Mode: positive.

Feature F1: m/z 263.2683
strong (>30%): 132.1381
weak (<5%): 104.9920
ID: Best ion formula, uncertain: C14H35N2O2+. tR 23.3 min.

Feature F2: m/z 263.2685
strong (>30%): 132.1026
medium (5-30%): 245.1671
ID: Best ion formula, uncertain: C14H35N2O2+. This scan alone may not settle the call. tR 22.4 min.

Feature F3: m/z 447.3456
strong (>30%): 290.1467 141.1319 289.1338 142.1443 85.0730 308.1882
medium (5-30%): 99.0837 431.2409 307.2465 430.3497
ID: Best ion formula, uncertain: C28H47O4+. This scan alone may not settle the call. Some main peaks are unassigned, so the spectrum may be mixed. tR 22.4 min.

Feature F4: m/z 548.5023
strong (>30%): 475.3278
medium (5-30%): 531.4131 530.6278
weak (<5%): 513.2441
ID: Composition C35H66NO3+; not identified further. This scan alone may not settle the call. Some main peaks are unassigned, so the spectrum may be mixed. tR 23.5 min.

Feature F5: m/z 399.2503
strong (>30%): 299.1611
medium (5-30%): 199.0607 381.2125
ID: [M+H]+ of C18H39O7P, probably Tri(butoxyethyl)phosphate, CCCCOCCOP(=O)(OCCOCCCC)OCCOCCCC. Likely class: Organic phosphoric acids and derivatives. This scan alone may not settle the call. tR 22.0 min.
Chance of each structure for C18H39O7P [M+H]+: Tri(butoxyethyl)phosphate, CCCCOCCOP(=O)(OCCOCCCC)OCCOCCCC: 0.85; something else: 0.15

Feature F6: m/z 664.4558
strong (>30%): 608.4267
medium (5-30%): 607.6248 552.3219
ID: Best ion formula, uncertain: C42H64O4P+. What was isolated is the M+1 isotope of that ion. tR 22.6 min.

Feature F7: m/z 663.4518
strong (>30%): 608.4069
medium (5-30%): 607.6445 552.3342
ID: Composition C42H64O4P+; not identified further. This scan alone may not settle the call. Some main peaks are unassigned, so the spectrum may be mixed. tR 22.4 min.

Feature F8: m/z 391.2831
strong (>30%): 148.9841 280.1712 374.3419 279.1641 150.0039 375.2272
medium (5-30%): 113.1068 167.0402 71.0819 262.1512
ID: Best ion formula, uncertain: C24H39O4+. Some main peaks are unassigned, so the spectrum may be mixed. tR 22.8 min.

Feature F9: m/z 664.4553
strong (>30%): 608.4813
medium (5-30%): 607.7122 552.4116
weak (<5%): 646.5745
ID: Best ion formula, uncertain: C42H64O4P+. What was isolated is the M+1 isotope of that ion. tR 23.3 min.

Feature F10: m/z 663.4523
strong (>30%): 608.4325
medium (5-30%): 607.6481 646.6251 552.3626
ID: [M+H]+ of C42H63O4P, probably Tris(2,4-di-tert-butylphenyl)phosphate, CC(C)(C)c1ccc(OP(=O)(Oc2ccc(C(C)(C)C)cc2C(C)(C)C)Oc2ccc(C(C)(C)C)cc2C(C)(C)C)c(C(C)(C)C)c1. Likely class: Organic phosphoric acids and derivatives. This scan alone may not settle the call. tR 23.4 min.
Chance of each structure for C42H63O4P [M+H]+: Tris(2,4-di-tert-butylphenyl)phosphate, CC(C)(C)c1ccc(OP(=O)(Oc2ccc(C(C)(C)C)cc2C(C)(C)C)Oc2ccc(C(C)(C)C)cc2C(C)(C)C)c(C(C)(C)C)c1: 0.77; something else: 0.23

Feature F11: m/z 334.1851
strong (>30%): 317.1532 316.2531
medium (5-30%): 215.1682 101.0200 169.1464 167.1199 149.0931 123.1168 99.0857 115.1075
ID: Best ion formula, uncertain: C15H28NO7+. This scan alone may not settle the call. tR 22.1 min.

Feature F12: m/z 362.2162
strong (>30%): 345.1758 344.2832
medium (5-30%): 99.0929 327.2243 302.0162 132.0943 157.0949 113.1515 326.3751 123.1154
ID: Composition C17H32NO7+; not identified further. This scan alone may not settle the call. tR 22.5 min.

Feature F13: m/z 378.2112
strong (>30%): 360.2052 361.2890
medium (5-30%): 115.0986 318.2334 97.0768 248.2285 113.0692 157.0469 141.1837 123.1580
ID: Best ion formula, uncertain: C17H32NO8+. This scan alone may not settle the call. tR 22.3 min.

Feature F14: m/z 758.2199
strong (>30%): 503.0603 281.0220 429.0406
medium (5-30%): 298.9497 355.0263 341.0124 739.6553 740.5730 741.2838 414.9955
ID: Likely siloxane background ion. This scan alone may not settle the call. tR 22.9 min.

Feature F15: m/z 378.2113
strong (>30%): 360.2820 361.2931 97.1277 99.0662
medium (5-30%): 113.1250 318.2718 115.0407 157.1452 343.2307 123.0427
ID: Best ion formula, uncertain: C17H32NO8+. This scan alone may not settle the call. tR 22.7 min.

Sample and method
Instrument: LTQ Velos ETD
Run type: blank
Method: LC-MS/MS lipidomics positive mode
Study: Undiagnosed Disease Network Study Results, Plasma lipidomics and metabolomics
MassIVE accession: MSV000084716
